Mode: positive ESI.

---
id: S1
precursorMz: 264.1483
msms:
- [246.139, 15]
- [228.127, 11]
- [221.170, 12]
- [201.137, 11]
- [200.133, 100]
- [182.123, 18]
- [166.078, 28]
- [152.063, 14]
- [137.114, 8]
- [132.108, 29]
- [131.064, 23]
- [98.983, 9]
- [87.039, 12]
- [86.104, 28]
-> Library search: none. No formula scored well. Neutral losses: H2O to 246.139, 2 H2O to 228.127, CH2O2 + H2O to 200.133. RT = 0.6 min

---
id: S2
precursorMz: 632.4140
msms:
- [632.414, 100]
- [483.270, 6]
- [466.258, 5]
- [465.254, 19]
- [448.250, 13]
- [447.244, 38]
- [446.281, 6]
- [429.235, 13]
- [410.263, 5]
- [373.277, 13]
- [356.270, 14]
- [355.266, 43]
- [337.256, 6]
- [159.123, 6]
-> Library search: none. No formula scored well. RT = 5.2 min

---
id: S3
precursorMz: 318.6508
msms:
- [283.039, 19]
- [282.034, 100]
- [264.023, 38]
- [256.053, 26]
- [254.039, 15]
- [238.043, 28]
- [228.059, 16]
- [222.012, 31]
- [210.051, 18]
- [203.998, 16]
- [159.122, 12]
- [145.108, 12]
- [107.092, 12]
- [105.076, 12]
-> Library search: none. No formula scored well. RT = 6.0 min

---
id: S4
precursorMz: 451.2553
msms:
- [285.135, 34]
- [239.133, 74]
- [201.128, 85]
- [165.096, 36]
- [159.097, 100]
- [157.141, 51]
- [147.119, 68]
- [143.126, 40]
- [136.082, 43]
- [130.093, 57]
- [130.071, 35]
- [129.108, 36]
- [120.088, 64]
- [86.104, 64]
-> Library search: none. No formula scored well. Low-mass fragments fit 147.119 C11H15+. RT = 3.1 min

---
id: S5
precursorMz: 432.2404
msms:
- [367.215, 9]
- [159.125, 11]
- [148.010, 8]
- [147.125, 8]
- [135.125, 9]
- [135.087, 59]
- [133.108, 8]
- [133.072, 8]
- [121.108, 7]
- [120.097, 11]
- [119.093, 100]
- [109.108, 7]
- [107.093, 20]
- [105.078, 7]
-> Tentative composition C24H34NO6+. Another ion of the same compound would help confirm this. RT = 6.0 min

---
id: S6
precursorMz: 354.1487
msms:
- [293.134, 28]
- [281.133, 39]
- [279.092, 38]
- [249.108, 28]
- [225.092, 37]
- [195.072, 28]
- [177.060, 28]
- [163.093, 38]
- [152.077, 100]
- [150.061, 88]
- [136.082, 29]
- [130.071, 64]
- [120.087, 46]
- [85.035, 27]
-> Tentative composition C19H20N3O4+. Much of the strong signal is not assigned to this ion. RT = 3.2 min

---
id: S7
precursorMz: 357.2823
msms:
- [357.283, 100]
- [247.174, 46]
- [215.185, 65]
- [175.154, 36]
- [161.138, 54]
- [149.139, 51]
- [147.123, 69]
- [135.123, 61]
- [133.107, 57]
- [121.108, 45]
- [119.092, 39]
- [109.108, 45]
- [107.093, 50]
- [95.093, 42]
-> Tentative composition C24H37O2+. A better scan would help confirm this. Much of the strong signal is not assigned to this ion. RT = 6.1 min

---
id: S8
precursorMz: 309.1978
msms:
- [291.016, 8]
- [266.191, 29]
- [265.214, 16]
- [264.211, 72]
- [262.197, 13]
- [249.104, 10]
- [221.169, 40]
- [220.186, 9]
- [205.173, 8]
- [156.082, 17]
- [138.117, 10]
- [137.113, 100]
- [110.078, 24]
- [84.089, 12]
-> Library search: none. No formula scored well. Neutral losses: HNCO to 266.191. Low-mass fragments fit 156.082 C11H10N+. RT = 2.4 min

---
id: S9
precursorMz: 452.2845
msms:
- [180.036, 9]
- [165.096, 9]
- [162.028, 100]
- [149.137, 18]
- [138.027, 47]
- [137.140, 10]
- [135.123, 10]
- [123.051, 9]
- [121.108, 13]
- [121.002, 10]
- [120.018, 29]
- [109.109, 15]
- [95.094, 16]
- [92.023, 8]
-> Tentative composition C25H42NO4S+. A better scan would help confirm this. Much of the strong signal is not assigned to this ion. RT = 7.0 min

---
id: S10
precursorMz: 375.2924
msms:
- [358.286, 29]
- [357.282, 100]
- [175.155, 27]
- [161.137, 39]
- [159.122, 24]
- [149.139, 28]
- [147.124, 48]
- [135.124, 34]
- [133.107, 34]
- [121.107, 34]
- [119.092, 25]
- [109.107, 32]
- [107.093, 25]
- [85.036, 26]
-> Composition C24H39O3+; not identified further. Much of the strong signal is not assigned to this ion. RT = 6.3 min

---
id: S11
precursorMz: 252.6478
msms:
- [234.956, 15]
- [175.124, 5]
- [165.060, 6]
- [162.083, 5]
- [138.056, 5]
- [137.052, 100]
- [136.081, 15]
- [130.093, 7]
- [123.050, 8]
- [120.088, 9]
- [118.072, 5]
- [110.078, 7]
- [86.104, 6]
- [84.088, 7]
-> Reads as inorganic or metal-containing ion. A better scan would help confirm this. RT = 0.7 min

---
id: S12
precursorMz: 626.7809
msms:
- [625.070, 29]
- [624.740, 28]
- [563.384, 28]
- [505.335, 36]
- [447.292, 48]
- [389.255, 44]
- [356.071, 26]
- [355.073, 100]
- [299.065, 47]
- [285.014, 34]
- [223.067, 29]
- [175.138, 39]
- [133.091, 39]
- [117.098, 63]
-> Reads as siloxane background ion. RT = 9.0 min

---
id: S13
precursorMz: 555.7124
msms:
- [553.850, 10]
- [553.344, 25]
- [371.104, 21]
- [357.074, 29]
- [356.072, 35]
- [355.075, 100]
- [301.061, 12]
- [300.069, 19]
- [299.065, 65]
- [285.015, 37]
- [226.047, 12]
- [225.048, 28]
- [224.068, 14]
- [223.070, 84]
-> Reads as siloxane background ion. RT = 8.5 min

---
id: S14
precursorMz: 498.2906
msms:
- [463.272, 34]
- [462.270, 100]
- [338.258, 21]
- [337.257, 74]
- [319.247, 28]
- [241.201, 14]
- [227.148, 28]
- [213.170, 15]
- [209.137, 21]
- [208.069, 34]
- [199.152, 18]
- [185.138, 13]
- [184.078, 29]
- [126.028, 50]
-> Likely Taurocholic acid, CC(CCC(=O)NCCS(=O)(=O)O)C1CCC2C3C(O)CC4CC(O)CCC4(C)C3CC(O)C12C or a close isomer (C26H45NO7S, [M+H-H2O]+). RT = 4.2 min.
Peaks: 184.078 = C12H10NO+ | 185.138 = C11H21S+ | 199.152 = C12H23S+ | 209.137 = C13H21S+ | 213.170 = C13H25S+ | 227.148 = C13H23OS+ | 241.201 = C15H29S+ | 462.270 = C26H40NO4S+ loss of 2 H2O
Ranked candidates for C26H45NO7S [M+H-H2O]+: Taurocholic acid, CC(CCC(=O)NCCS(=O)(=O)O)C1CCC2C3C(O)CC4CC(O)CCC4(C)C3CC(O)C12C 46% | CC(CCC(=O)NCCS(=O)(=O)O)C1CCC2(O)C3C(O)CC4CC(O)CCC4(C)C3CCC12C 10% | CC(CCC(=O)NCCS(=O)(=O)O)C1CCC2C3(O)CCC4CC(O)CCC4(C)C3CC(O)C12C 4% | not listed 40%

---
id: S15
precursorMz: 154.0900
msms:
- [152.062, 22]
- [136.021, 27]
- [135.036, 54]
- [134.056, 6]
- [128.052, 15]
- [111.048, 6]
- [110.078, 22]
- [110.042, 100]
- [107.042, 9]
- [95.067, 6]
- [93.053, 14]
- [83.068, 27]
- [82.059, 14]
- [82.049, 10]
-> Likely calcium adduct ion: CaC7H16N+. RT = 0.5 min

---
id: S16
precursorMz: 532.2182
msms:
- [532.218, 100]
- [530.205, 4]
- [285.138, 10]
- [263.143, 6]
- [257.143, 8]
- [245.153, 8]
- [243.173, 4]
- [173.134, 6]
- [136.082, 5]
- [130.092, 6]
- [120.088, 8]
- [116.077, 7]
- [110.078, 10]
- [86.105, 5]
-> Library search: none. No formula scored well. Low-mass fragments fit 173.134 C13H17+. RT = 3.9 min

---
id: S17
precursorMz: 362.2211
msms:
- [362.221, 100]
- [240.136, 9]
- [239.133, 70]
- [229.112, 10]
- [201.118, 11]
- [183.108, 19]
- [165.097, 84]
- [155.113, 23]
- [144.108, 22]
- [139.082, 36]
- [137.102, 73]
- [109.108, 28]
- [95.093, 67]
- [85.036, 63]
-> Tentative composition C17H32NO7+. RT = 3.0 min

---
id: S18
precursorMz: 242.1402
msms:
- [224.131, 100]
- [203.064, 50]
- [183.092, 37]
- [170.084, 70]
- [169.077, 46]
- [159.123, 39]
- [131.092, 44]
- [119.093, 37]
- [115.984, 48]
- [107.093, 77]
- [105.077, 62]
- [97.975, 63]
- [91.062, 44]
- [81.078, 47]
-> Tentative composition C12H20NO4+. A better scan would help confirm this. Much of the strong signal is not assigned to this ion. RT = 5.4 min

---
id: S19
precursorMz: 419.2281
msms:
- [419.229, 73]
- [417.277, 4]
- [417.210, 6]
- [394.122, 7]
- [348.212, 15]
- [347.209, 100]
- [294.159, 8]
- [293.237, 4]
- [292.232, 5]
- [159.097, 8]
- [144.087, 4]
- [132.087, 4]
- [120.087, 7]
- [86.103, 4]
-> C18H36NaO9+; most likely C18H36O9 as [M+Na]+. No structure assigned. A better scan would help confirm this. RT = 4.0 min.
Ranked candidates for C18H36O9 [M+Na]+: CCCOCCOCCOCCOCCOCCOCCOCCC(=O)O 5% | O=C(O)CCOCCCOCCCOCCCOCCCOCC(O)CO (in silico) 3% | CC(C)OCCOCCOCCOCCOCCOCCOCCC(=O)O 3% | not listed 89%

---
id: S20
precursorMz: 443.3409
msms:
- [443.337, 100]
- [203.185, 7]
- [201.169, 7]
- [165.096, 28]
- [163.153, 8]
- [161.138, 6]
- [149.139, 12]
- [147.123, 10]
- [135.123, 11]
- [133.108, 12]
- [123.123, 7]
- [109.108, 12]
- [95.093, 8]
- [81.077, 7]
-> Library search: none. No formula scored well. Low-mass fragments fit 149.139 C5H17N4O+, 147.123 C5H15N4O+. RT = 7.5 min

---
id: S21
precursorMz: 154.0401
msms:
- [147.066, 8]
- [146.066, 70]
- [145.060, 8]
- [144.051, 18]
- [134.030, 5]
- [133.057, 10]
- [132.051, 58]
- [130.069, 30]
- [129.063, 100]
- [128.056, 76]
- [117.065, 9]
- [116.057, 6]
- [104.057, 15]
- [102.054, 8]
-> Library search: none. No formula scored well. RT = 3.1 min

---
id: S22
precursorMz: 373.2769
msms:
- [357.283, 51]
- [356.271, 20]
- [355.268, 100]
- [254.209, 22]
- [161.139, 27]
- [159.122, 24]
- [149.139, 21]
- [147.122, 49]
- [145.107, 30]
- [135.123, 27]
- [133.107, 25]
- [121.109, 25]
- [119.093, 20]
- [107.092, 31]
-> Composition C24H37O3+; not identified further. Much of the strong signal is not assigned to this ion. RT = 5.8 min

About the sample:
Sample origin: Mus musculus
MS platform: impact
Preparation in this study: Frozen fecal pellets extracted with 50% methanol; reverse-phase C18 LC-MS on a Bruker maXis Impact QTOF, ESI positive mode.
Method: LC-MS C18 positive ESI, maXis Impact
Treatment: Trypanosoma cruzi infection (CL+Luc)
Time: day 0 post-infection
Infection phase: pre
Material: feces
Extract: 50% methanol
Latitude and longitude as deposited: 32.84 N, 117.26 W
Health: Chagas disease (infected)
Keywords: Chagas, fecal, Trypanosoma cruzi
